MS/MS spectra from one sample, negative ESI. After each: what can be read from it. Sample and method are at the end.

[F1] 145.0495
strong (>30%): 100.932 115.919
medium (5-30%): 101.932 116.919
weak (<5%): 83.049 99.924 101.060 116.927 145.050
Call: Reads as inorganic or metal-containing ion. (p = 0.80) The spectrum may be mixed. Observed at 19.4 min. Energy setting: 21.5.

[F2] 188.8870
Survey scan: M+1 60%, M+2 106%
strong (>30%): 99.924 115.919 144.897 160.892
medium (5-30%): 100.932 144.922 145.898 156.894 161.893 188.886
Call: Reads as inorganic or metal-containing ion. (p = 0.80). Observed at 19.5 min. Energy setting: 21.5.

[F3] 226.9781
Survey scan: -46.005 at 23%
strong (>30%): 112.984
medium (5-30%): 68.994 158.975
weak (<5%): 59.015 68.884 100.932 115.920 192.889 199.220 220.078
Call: Reads as inorganic or metal-containing ion. (p = 0.80). Observed at 19.4 min. Energy setting: 21.5.

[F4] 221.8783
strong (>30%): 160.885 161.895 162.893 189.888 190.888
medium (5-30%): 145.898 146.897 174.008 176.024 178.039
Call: Reads as inorganic or metal-containing ion. (p = 0.80). Observed at 19.4 min. Energy setting: 21.5.

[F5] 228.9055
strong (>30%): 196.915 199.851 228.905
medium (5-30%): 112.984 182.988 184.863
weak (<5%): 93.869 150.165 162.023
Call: Reads as inorganic or metal-containing ion. (p = 0.80). Observed at 19.4 min. Energy setting: 21.5.

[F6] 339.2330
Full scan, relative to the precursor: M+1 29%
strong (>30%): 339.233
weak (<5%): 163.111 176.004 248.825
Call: Best ion formula, uncertain: C23H31O2-. Observed at 19.5 min. Energy setting: 21.5.

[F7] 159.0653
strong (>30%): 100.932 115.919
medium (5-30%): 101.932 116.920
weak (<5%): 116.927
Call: Reads as inorganic or metal-containing ion. (p = 0.80) The spectrum may be mixed. Observed at 19.4 min. Energy setting: 21.5.

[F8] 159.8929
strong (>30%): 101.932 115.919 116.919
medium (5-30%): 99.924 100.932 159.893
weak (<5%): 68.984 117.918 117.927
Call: Reads as inorganic or metal-containing ion. (p = 0.80) The spectrum may be mixed. Observed at 19.5 min. Energy setting: 21.5.

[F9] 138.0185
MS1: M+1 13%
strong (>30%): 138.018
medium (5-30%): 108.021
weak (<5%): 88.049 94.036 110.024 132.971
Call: Reads as inorganic or metal-containing ion. This scan alone may not settle the call. (p = 0.78). Observed at 19.4 min. Energy setting: 21.5.

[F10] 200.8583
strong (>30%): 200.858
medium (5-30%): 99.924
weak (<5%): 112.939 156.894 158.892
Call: Reads as inorganic or metal-containing ion. (p = 0.80). Observed at 19.5 min. Energy setting: 21.5.

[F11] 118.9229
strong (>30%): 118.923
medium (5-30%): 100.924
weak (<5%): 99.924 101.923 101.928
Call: Reads as inorganic or metal-containing ion. (p = 0.80). Observed at 19.4 min. Energy setting: 21.5.

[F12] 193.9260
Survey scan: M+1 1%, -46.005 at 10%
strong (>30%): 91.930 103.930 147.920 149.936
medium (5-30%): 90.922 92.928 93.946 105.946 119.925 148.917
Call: Reads as inorganic or metal-containing ion. (p = 0.80). Observed at 19.4 min. Energy setting: 21.5.

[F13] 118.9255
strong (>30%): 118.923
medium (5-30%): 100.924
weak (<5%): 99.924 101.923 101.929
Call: Reads as inorganic or metal-containing ion. (p = 0.80). Observed at 19.4 min. Energy setting: 21.5.

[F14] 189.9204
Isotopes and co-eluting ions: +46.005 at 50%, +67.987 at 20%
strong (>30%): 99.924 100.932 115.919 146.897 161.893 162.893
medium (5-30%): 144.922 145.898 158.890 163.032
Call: Reads as inorganic or metal-containing ion. (p = 0.80). Observed at 19.5 min. Energy setting: 21.5.

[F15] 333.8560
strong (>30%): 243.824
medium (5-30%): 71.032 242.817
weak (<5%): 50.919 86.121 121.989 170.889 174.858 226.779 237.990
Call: Reads as inorganic or metal-containing ion. (p = 0.80). Observed at 19.5 min. Energy setting: 21.5.

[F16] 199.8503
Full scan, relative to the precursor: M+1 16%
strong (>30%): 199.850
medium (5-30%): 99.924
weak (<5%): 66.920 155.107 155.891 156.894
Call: Reads as inorganic or metal-containing ion. (p = 0.80). Observed at 19.4 min. Energy setting: 21.5.

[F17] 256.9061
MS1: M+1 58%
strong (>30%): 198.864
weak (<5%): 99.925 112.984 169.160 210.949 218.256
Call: Reads as inorganic or metal-containing ion. This scan alone may not settle the call. (p = 0.78). Observed at 19.4 min. Energy setting: 21.5.

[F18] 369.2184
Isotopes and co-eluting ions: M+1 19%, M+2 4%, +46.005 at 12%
strong (>30%): 233.166 [C14H21N2O-] 295.181 [C19H23N2O- (loss of C3H6O2)]
medium (5-30%): 55.020 71.046 71.050 [C4H7O-] 103.921 217.111 230.216
Call: Best ion formula, uncertain: C22H29N2O3-. This scan alone may not settle the call. (p = 0.85). Observed at 19.4 min. Energy setting: 21.5.

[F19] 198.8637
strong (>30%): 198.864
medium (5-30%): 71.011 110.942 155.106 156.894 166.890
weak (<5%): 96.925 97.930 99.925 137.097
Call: Reads as inorganic or metal-containing ion. (p = 0.80) The spectrum may be mixed. Observed at 19.5 min. Energy setting: 21.5.

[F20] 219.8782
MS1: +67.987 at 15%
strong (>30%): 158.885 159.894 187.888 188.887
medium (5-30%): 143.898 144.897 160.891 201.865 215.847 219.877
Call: Reads as inorganic or metal-containing ion. (p = 0.80). Observed at 19.5 min. Energy setting: 21.5.

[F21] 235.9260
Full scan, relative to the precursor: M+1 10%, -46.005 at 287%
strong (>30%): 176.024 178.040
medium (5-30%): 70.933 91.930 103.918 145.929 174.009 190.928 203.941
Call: Reads as inorganic or metal-containing ion. This scan alone may not settle the call. (p = 0.78). Observed at 19.4 min. Energy setting: 21.5.

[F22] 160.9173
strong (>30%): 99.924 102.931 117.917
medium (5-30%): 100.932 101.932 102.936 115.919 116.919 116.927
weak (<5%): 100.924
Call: Reads as inorganic or metal-containing ion. (p = 0.80) The spectrum may be mixed. Observed at 19.5 min. Energy setting: 21.5.

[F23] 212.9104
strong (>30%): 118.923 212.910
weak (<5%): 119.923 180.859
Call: Reads as inorganic or metal-containing ion. (p = 0.80). Observed at 19.5 min. Energy setting: 21.5.

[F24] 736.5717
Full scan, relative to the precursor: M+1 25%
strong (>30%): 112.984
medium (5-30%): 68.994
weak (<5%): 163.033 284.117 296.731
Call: Best ion formula, uncertain: C41H79NNaO8-. This ion alone may not settle the call. Observed at 19.3 min. Energy setting: 21.5.

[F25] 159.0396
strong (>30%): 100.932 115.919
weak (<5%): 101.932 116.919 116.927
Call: Reads as inorganic or metal-containing ion. (p = 0.80) The spectrum may be mixed. Observed at 19.5 min. Energy setting: 21.5.

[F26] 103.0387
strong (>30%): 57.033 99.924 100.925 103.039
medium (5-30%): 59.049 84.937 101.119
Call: Mass differences fit CH2O2 to 57.033. The spectrum may be mixed. Observed at 19.3 min. Energy setting: 21.5.

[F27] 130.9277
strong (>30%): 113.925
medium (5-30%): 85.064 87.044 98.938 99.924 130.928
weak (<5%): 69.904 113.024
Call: Reads as inorganic or metal-containing ion. (p = 0.80). Observed at 19.5 min. Energy setting: 21.5.

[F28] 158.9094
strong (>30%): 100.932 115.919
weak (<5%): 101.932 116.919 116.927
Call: Reads as inorganic or metal-containing ion. (p = 0.80) The spectrum may be mixed. Observed at 19.4 min. Energy setting: 21.5.

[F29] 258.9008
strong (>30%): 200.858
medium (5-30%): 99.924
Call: Reads as inorganic or metal-containing ion. This scan alone may not settle the call. (p = 0.78). Observed at 19.4 min. Energy setting: 21.5.

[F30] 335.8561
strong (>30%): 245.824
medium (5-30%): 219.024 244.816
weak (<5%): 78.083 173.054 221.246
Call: Reads as inorganic or metal-containing ion. This scan alone may not settle the call. (p = 0.78). Observed at 19.3 min. Energy setting: 21.5.

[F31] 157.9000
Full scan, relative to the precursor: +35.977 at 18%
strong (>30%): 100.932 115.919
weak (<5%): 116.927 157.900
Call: Reads as inorganic or metal-containing ion. (p = 0.80). Observed at 19.5 min. Energy setting: 21.5.

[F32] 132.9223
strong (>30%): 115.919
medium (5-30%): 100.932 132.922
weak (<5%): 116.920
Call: Reads as inorganic or metal-containing ion. This scan alone may not settle the call. (p = 0.78). Observed at 19.3 min. Energy setting: 21.5.

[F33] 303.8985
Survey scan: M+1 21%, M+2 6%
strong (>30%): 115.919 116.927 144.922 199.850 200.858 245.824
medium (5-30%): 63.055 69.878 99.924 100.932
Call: Reads as inorganic or metal-containing ion. (p = 0.80). Observed at 19.4 min. Energy setting: 21.5.

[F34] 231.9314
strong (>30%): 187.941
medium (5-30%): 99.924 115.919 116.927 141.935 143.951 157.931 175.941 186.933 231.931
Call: Reads as inorganic or metal-containing ion. (p = 0.80) The spectrum may be mixed. Observed at 19.3 min. Energy setting: 21.5.

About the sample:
Sample origin: Solanum lycopersicum
Acquired on: Thermo Q Exactive Plus Orbitrap
Preparation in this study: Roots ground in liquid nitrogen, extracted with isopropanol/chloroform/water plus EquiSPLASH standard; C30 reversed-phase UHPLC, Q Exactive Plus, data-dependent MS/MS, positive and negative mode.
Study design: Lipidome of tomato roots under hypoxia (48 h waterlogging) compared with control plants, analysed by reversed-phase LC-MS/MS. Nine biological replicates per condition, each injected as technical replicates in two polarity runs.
Method: C30 reversed phase, negative mode
Material: roots
Extract: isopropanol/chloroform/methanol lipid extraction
Treatment: control (no waterlogging)
Strain: Moneymaker
Title: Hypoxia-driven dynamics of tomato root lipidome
